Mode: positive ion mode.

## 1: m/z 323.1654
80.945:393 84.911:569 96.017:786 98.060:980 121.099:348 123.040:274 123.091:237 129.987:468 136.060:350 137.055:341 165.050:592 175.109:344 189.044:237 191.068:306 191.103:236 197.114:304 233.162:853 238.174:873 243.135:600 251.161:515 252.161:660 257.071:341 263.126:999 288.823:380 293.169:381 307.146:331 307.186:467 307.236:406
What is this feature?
By mass alone: 123.091 C7H11N2+. No formula scored well. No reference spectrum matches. Elutes at 839 s.

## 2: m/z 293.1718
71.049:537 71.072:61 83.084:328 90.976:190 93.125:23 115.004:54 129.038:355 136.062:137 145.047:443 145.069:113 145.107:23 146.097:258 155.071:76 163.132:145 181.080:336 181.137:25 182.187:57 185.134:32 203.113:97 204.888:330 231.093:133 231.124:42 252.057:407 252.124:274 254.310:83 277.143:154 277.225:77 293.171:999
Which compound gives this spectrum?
By mass alone: 163.132 C8H19O3+, 155.071 C8H11O3+. No formula scored well. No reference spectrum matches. Elutes at 840 s.

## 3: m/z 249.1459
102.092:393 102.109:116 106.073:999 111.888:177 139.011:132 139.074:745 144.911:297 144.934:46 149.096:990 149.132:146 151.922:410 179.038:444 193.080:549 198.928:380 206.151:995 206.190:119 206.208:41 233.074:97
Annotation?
By mass alone: 149.132 C11H17+, 102.092 C5H12NO+. No formula scored well. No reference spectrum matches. Elutes at 840 s.

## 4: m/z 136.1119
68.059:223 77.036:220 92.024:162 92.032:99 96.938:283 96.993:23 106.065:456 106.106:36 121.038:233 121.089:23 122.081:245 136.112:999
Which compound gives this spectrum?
Best ion formula, uncertain: C9H14N+. Elutes at 842 s.

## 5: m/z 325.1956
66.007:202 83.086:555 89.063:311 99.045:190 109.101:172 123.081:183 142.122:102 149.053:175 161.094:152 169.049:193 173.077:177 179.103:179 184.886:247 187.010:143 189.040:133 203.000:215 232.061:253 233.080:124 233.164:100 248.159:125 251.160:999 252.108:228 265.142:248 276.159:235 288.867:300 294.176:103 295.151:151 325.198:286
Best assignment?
By mass alone: 123.081 C8H11O+, 109.101 C8H13+, 99.045 C5H7O2+, 83.086 C6H11+. No formula scored well. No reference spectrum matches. Elutes at 842 s.

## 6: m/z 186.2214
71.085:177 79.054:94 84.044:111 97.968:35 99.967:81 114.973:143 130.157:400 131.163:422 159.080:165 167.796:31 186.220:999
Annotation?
Ion formula C12H28N+; adduct and structure open. Much of the strong signal is not assigned to this ion. Elutes at 843 s.

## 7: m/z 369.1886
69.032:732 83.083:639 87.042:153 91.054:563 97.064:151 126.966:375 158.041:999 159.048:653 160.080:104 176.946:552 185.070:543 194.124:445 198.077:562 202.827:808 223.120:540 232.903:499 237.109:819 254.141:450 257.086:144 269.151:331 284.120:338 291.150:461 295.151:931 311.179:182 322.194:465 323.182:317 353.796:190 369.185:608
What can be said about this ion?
Neutral losses: CH2O2 to 323.182. By mass alone: 91.054 C7H7+. Possible markers: 91.054 (benzyl or tropylium). No formula scored well. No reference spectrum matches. Elutes at 843 s.

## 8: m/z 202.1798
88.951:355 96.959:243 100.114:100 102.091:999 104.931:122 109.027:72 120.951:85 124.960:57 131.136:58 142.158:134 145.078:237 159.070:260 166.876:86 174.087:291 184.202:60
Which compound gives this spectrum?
Neutral losses: C2H4O2 to 142.158. C11H24NO2+; most likely C11H23NO2 as [M+H]+. No structure assigned. Much of the strong signal is not assigned to this ion. Elutes at 845 s.

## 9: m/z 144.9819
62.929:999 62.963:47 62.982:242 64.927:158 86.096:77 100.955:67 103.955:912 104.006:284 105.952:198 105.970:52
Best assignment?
Reads as inorganic or metal-containing ion. Elutes at 845 s.

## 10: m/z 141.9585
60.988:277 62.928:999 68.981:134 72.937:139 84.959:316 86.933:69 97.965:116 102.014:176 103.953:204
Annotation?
Reads as inorganic or metal-containing ion. Elutes at 848 s.

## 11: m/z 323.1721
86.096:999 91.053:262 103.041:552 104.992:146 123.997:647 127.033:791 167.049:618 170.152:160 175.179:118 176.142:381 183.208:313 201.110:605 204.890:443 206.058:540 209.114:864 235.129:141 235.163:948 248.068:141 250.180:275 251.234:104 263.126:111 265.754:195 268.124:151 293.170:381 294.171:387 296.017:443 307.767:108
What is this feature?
By mass alone: 91.053 C7H7+, 86.096 C5H12N+. Possible markers: 91.053 (benzyl or tropylium), 86.096 (leucine or isoleucine immonium). No formula scored well. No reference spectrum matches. Elutes at 850 s.

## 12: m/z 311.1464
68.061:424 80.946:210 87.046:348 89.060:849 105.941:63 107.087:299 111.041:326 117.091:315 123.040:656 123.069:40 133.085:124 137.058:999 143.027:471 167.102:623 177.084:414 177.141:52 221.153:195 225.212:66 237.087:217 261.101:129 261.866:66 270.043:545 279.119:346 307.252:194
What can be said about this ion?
Neutral losses: CH4O to 279.119. Best ion formula, uncertain: C14H24NaO6+. A better scan would help confirm this. Elutes at 851 s.

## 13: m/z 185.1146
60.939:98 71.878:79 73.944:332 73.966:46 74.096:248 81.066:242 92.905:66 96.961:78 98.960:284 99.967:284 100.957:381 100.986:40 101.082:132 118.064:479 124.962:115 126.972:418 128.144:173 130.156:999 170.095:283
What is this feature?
By mass alone: 101.082 C3H9N4+, 74.096 C4H12N+. No formula scored well. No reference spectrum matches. Elutes at 853 s.

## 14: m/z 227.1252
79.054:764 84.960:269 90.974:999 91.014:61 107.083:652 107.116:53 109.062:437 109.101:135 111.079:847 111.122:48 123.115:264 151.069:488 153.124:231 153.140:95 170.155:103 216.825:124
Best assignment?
Neutral losses: C2H2O3 to 153.124. By mass alone: 79.054 C6H7+. No formula scored well. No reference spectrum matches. Elutes at 853 s.

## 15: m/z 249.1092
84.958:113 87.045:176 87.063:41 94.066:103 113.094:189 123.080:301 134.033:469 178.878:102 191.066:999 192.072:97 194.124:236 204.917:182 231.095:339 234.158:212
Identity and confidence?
Fragments: 191.066 C9H12NaO3+, 123.080 C8H11O+, 87.045 C4H7O2+. Best ion formula, uncertain: C12H18NaO4+. Elutes at 856 s.

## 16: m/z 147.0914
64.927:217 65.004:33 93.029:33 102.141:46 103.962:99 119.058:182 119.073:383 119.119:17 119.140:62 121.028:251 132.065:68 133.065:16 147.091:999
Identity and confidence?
C9H11N2+; most likely C9H10N2 as [M+H]+. No structure assigned. Elutes at 858 s.

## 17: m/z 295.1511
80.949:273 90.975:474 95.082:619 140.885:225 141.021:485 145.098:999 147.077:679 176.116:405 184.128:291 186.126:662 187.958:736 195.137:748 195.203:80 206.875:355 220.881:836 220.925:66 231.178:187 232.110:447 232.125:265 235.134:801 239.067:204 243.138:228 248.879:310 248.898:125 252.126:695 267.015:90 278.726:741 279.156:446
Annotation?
Best ion formula, uncertain: C14H24NaO5+. The call may need more than this one scan. Much of the strong signal is not assigned to this ion. Elutes at 859 s.

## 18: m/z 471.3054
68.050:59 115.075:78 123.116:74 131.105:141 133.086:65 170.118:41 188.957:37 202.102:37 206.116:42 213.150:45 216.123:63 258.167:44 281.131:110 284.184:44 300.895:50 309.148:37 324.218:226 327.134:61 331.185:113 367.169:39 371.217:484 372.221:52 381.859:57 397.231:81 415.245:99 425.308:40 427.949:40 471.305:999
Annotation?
By mass alone: 170.118 C9H16NO2+, 123.116 C9H15+, 68.050 C4H6N+. Tentative formulas, best first: C24H43N2O7+ 0.15. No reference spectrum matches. Elutes at 861 s.

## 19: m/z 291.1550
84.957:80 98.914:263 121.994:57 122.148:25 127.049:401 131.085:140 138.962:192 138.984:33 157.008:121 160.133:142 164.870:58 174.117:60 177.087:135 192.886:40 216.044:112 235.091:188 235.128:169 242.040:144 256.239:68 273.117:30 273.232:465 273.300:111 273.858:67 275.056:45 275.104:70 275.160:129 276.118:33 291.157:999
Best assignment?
By mass alone: 160.133 C8H18NO2+, 127.049 C5H7N2O2+. No formula scored well. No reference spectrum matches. Elutes at 861 s.

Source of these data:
Sample origin: Homo sapiens
Instrument: 6540 Q-TOF LC/MS
Material: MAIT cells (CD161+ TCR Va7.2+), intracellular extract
Time: 16 h
Treatment: anti-CD3/CD28 antibodies
Data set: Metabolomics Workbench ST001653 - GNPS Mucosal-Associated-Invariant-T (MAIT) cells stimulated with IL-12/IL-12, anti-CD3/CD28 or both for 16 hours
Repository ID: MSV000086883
